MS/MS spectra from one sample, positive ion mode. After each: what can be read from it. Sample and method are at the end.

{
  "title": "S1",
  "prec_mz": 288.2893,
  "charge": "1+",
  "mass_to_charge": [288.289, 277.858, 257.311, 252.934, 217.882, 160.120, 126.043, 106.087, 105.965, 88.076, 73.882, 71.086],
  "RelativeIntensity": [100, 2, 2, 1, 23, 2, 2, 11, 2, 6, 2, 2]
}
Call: Tentative composition C17H38NO2+. Observed at 15.2 min.

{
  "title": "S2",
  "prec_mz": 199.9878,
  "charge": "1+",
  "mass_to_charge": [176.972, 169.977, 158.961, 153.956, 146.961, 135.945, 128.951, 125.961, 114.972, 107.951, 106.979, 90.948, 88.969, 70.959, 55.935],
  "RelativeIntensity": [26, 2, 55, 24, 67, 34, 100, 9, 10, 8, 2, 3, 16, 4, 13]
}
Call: Reads as inorganic or metal-containing ion. Observed at 15.2 min.

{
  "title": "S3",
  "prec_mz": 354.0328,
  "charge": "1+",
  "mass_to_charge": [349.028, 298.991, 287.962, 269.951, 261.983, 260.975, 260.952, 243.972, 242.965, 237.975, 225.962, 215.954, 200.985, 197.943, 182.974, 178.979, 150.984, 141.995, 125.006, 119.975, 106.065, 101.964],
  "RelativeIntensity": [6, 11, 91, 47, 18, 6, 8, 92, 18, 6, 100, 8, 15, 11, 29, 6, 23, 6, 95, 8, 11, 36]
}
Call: Reads as inorganic or metal-containing ion. Observed at 15.2 min.

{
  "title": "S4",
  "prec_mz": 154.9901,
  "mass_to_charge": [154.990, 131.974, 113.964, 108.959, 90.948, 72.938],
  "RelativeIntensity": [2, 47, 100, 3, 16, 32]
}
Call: Reads as inorganic or metal-containing ion. Observed at 15.2 min.

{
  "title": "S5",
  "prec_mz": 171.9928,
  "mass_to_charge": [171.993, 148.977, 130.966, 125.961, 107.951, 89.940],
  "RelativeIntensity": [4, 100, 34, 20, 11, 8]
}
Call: Reads as inorganic or metal-containing ion. Observed at 15.2 min.

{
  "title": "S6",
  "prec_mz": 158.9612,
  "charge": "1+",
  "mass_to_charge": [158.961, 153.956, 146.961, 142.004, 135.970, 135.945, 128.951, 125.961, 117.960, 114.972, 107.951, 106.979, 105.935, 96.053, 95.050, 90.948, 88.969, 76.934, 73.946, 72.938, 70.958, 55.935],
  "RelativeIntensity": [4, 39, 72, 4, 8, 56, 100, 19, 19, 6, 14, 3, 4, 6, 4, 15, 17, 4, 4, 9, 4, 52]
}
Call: Reads as inorganic or metal-containing ion. Observed at 15.2 min.

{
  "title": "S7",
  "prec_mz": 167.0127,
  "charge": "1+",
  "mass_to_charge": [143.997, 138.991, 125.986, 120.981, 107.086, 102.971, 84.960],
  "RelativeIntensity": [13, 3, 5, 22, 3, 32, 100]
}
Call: Reads as inorganic or metal-containing ion. Observed at 15.3 min.

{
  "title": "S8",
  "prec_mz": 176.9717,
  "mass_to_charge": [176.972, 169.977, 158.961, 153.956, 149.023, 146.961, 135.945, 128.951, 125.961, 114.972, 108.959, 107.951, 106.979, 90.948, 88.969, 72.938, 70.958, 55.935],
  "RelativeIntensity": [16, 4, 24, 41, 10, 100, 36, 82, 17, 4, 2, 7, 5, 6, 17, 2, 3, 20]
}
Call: Reads as inorganic or metal-containing ion. Observed at 15.3 min.

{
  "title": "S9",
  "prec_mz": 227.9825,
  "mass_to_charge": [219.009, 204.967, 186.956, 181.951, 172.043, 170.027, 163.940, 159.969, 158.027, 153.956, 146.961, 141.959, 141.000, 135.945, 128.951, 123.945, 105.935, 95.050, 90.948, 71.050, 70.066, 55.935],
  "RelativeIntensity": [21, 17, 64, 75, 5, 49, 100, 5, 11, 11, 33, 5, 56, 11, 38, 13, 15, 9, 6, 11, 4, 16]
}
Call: Reads as inorganic or metal-containing ion. Observed at 15.3 min.

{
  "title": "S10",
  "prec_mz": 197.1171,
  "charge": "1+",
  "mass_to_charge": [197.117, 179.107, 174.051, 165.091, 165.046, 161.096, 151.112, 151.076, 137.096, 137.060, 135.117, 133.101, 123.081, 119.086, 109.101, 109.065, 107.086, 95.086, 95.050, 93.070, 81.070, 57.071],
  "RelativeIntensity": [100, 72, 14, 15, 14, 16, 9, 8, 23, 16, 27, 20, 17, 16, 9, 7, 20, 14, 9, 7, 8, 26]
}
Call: Ion C11H17O3+, likely [M+H]+ of C11H16O3; structure open. Observed at 15.3 min.
Peak assignments: 197.117 = C11H17O3+ precursor; 179.107 = C11H15O2+ (loss of H2O); 165.091 = C10H13O2+ (loss of CH4O); 161.096 = C11H13O+ (loss of 2 H2O); 151.112 = C10H15O+ (loss of CH2O2); 151.076 = C9H11O2+ (loss of C2H6O); 137.096 = C9H13O+ (loss of C2H4O2); 137.060 = C8H9O2+ (loss of C3H8O); 135.117 = C10H15+ (loss of CH2O3); 133.101 = C10H13+ (loss of CH2O2 + H2O); 123.081 = C8H11O+ (loss of C3H6O2); 119.086 = C9H11+ (loss of C2H6O3); 109.101 = C8H13+ (loss of C3H4O3); 109.065 = C7H9O+ (loss of C4H8O2); 107.086 = C8H11+ (loss of C3H6O3); 95.086 = C7H11+; 95.050 = C6H7O+; 93.070 = C7H9+; 81.070 = C6H9+; 57.071 = C4H9+
Chance of each structure for C11H16O3 [M+H]+: Loliolide, CC1(C)CC(O)CC2(C)OC(=O)C=C12, p=0.20; something else, p=0.80

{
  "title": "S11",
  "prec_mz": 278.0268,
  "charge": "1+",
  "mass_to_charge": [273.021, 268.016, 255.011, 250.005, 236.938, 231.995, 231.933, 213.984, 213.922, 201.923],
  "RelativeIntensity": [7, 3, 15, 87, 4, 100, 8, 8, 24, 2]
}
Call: Reads as metal adduct ion. Observed at 15.3 min.

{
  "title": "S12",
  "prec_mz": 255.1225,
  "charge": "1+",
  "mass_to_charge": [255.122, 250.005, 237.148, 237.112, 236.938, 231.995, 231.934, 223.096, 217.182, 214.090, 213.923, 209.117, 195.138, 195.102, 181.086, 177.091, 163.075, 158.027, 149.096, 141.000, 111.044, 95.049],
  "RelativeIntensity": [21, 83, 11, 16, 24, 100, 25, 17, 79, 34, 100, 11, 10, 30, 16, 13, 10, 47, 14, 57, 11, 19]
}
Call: Tentative composition C13H19O5+. This spectrum alone may not be enough to confirm it. Some main peaks are unassigned, so the spectrum may be mixed. Observed at 15.3 min.

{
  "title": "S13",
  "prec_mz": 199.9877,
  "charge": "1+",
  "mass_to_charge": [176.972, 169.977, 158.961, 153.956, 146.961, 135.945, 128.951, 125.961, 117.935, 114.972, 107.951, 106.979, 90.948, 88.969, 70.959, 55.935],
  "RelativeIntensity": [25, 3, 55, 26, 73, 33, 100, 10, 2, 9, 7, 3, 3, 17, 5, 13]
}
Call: Reads as inorganic or metal-containing ion. Observed at 15.3 min.

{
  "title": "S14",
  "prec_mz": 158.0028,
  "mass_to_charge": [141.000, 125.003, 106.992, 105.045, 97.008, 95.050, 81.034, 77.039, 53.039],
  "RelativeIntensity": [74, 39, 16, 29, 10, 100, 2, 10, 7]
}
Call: Low-mass fragments fit 77.039 C6H5+. No formula scored well. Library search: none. Observed at 15.3 min.

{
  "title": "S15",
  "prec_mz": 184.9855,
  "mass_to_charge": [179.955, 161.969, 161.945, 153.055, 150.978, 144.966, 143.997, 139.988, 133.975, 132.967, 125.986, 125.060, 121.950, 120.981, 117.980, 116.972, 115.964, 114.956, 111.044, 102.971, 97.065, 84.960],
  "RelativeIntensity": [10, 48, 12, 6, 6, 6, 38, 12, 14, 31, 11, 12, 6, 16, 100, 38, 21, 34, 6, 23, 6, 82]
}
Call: Reads as inorganic or metal-containing ion. Observed at 15.3 min.

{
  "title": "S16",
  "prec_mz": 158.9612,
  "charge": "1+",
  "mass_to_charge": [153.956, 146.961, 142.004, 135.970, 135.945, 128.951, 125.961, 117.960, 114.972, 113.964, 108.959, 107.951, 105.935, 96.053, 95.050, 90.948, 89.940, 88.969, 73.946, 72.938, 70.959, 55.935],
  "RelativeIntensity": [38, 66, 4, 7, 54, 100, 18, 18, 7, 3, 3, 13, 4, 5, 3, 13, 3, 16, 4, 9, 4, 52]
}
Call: Reads as inorganic or metal-containing ion. Observed at 15.3 min.

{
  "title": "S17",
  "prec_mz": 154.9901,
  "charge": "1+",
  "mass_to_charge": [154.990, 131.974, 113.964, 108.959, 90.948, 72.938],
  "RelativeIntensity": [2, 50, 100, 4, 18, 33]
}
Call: Reads as inorganic or metal-containing ion. Observed at 15.3 min.

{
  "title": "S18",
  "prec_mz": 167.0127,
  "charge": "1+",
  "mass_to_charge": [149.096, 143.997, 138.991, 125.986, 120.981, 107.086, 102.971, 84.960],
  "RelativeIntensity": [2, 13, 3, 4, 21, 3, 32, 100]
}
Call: Reads as inorganic or metal-containing ion. Observed at 15.3 min.

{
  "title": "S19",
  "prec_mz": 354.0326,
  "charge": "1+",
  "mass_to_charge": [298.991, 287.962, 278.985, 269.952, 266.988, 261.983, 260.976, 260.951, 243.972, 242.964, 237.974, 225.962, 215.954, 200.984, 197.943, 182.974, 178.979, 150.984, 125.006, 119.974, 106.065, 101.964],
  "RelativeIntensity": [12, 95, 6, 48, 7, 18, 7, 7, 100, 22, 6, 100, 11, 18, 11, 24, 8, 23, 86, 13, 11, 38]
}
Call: Reads as inorganic or metal-containing ion. Observed at 15.4 min.

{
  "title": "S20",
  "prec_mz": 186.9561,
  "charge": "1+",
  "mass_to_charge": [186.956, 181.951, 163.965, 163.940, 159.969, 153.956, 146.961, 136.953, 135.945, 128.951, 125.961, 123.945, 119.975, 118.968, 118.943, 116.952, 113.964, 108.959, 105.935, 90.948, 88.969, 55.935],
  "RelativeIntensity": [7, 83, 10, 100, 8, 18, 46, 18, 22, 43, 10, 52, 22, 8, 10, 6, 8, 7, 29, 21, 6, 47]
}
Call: Reads as inorganic or metal-containing ion. Observed at 15.4 min.

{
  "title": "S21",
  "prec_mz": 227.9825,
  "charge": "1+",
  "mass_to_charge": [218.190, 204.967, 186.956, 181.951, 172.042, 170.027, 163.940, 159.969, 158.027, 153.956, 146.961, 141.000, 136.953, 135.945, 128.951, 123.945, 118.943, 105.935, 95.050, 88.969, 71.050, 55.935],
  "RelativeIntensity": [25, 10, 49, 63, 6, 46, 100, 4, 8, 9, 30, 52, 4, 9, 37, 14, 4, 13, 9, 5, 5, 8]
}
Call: Reads as inorganic or metal-containing ion. Observed at 15.4 min.

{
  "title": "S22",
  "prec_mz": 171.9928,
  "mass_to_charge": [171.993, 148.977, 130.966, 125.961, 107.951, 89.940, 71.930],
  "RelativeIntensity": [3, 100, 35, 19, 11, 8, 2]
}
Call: Reads as inorganic or metal-containing ion. Observed at 15.4 min.

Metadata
Source given for the study: environmental samples
Run details: extract: PPL solid-phase extraction; material: algae extract 15% in marine DOM; method: laboratory 8
Title: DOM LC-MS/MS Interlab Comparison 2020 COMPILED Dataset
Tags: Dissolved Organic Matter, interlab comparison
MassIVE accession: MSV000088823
